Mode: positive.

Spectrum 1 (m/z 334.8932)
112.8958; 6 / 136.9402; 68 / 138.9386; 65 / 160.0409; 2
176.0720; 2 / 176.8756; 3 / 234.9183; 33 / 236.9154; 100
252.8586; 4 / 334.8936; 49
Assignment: Reads as inorganic or metal-containing ion. Estimated probability 0.80. It comes off at 24 s.

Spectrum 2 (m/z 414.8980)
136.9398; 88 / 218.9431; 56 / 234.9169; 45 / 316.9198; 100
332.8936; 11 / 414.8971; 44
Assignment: Reads as inorganic or metal-containing ion. Estimated probability 0.80. It comes off at 24 s.

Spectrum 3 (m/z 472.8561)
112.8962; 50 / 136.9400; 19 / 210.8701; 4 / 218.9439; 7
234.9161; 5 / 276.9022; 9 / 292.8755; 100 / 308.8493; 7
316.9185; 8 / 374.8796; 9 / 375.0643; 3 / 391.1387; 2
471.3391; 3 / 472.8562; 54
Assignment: Reads as inorganic or metal-containing ion. Estimated probability 0.80. It comes off at 25 s.

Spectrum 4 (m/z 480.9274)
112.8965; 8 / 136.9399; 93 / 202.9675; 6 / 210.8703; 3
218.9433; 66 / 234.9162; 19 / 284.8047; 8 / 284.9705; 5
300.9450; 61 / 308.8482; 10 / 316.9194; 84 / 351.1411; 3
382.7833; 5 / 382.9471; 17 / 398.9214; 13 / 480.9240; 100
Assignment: Reads as inorganic or metal-containing ion. Estimated probability 0.80. It comes off at 25 s.

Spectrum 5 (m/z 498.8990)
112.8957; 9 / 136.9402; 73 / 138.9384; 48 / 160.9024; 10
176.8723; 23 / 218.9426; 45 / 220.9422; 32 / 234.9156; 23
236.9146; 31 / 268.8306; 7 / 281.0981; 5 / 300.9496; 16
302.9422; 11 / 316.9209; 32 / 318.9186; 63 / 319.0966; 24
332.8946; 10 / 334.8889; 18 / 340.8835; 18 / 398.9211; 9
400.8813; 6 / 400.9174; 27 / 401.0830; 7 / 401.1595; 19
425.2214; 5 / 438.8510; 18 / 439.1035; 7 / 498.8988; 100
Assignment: Reads as inorganic or metal-containing ion. Estimated probability 0.80. It comes off at 25 s.

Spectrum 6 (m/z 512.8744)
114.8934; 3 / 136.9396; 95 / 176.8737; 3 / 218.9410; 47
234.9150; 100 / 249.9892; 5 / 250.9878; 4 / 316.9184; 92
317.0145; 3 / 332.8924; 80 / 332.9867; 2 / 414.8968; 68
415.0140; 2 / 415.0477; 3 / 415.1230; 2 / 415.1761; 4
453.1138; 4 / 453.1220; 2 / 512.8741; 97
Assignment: Reads as inorganic or metal-containing ion. Estimated probability 0.80. It comes off at 25 s.

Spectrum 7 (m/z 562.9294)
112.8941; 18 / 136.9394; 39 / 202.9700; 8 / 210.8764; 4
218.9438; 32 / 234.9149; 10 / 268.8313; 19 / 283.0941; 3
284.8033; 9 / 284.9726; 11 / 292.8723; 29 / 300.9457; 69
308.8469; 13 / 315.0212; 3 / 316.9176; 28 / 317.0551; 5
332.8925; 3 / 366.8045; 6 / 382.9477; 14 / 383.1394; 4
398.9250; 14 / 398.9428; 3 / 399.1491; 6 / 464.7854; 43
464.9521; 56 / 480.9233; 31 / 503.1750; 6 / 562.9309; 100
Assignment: Reads as inorganic or metal-containing ion. Estimated probability 0.80. It comes off at 26 s.

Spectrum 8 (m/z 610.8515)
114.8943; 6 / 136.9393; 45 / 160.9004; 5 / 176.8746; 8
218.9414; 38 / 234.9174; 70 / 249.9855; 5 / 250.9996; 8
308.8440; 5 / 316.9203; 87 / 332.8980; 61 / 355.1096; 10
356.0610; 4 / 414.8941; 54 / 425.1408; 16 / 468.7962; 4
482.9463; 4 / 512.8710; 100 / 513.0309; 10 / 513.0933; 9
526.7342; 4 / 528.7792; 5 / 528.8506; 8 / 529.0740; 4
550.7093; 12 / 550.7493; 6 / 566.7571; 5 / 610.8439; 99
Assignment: Reads as inorganic or metal-containing ion. Estimated probability 0.80. It comes off at 26 s.

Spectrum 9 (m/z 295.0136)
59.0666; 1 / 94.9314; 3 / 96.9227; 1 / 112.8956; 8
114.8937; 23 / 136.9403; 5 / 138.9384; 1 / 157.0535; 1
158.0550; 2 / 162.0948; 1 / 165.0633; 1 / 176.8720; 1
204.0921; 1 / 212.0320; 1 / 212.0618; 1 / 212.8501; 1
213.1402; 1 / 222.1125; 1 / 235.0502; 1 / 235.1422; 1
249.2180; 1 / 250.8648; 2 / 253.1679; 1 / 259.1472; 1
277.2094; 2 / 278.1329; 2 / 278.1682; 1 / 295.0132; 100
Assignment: Reads as inorganic or metal-containing ion. Estimated probability 0.80. It comes off at 27 s.

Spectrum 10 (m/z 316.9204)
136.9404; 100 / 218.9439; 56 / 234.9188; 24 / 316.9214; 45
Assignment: Reads as salt cluster ion (C4H9O8PNaK2+). Estimated probability 0.97. It comes off at 27 s.

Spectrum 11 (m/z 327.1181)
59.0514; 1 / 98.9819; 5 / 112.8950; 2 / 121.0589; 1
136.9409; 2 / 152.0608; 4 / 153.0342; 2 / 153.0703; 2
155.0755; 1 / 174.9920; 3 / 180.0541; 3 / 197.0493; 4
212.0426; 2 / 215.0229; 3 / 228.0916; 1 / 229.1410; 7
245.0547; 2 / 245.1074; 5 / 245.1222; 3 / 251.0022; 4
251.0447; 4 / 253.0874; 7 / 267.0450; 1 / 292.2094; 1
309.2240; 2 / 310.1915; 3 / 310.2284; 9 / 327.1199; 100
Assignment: Ion formula probably C14H19N2O7+. This spectrum alone may not be enough to confirm it. It comes off at 27 s.

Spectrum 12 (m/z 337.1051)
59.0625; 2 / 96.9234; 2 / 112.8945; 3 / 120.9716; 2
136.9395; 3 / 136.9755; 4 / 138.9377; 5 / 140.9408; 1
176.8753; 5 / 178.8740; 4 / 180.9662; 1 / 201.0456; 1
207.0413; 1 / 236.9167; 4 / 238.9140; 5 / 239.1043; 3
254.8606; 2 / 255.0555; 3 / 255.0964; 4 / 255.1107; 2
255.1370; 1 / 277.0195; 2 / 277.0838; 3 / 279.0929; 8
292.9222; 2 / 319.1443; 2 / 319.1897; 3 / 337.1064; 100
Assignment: Ion formula probably C18H18NaO5+. Another ion of the same compound would help confirm this. It comes off at 27 s.

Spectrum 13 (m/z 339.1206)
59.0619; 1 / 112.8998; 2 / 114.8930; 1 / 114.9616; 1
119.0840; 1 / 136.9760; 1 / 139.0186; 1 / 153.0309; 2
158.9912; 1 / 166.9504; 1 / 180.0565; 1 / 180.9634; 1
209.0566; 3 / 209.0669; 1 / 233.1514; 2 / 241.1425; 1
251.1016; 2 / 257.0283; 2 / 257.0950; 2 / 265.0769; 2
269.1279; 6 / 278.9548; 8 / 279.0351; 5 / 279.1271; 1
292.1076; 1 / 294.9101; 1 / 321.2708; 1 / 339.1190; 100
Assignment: Precursor loses H3PO4 to 241.1425. It comes off at 27 s.

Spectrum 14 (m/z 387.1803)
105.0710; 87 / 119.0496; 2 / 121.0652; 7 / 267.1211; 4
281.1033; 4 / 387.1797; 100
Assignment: Ion formula probably C22H27O6+. This scan alone may not settle the call. It comes off at 28 s.

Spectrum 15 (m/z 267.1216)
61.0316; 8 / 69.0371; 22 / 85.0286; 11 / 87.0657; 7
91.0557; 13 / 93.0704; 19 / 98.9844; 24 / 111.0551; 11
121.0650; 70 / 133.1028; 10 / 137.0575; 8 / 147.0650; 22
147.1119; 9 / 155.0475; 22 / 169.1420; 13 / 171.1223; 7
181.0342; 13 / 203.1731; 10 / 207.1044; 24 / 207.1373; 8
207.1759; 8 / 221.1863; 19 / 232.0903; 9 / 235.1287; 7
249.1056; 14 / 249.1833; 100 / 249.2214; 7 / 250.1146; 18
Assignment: Ion formula probably C12H20NaO5+. This spectrum alone may not be enough to confirm it. It comes off at 29 s.

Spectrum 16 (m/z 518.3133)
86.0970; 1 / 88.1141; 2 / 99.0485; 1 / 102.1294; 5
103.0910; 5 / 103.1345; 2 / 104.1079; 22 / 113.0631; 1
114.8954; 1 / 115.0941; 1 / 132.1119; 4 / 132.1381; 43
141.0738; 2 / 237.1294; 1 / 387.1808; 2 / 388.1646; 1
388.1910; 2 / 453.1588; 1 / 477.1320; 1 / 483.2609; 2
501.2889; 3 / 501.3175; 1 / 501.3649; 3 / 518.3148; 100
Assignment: Low-mass fragments fit 132.1381 C7H18NO+, 104.1079 C5H14NO+. Often a marker: 104.1079 (choline); isomers are possible. It comes off at 31 s.

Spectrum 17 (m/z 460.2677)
74.0992; 1 / 107.0873; 1 / 119.0865; 38 = C9H11+ / 135.0814; 12 = C9H11O+
147.0656; 1 / 281.1385; 7 = C15H21O5+ / 295.1192; 1 / 415.2115; 55 = C24H31O6+ (loss of C2H7N)
460.2698; 100 = C26H38NO6+ precursor
Assignment: Ion formula probably C26H38NO6+. Estimated probability 0.59. It comes off at 32 s.

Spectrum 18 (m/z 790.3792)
105.0708; 5 = C8H9+ / 121.0666; 3 / 267.1217; 7 = C14H19O5+ / 369.1711; 2
387.1804; 100 = C22H27O6+ / 404.2058; 69 = C22H30NO6+ / 415.2139; 4 / 432.2345; 2
453.1693; 7 = C29H25O5+ / 454.1732; 5 = C21H28NO10+ / 790.3804; 33 = C44H56NO12+ precursor
Assignment: Ion formula probably C44H56NO12+. Another ion of the same compound would help confirm this. Estimated probability 0.88. It comes off at 33 s.

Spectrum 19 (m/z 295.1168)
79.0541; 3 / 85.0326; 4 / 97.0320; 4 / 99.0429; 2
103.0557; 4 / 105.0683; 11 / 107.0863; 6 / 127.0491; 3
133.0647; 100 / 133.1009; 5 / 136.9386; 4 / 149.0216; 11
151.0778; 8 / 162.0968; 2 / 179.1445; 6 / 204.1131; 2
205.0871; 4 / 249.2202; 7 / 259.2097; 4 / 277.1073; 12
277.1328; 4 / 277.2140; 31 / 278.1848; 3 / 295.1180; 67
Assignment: Precursor loses H2O to 277.1073, C6H10O5 to 133.0647. Low-mass fragments fit 133.1009 C10H13+, 107.0863 C8H11+. It comes off at 37 s.

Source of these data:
Run type: pooled QC
Study: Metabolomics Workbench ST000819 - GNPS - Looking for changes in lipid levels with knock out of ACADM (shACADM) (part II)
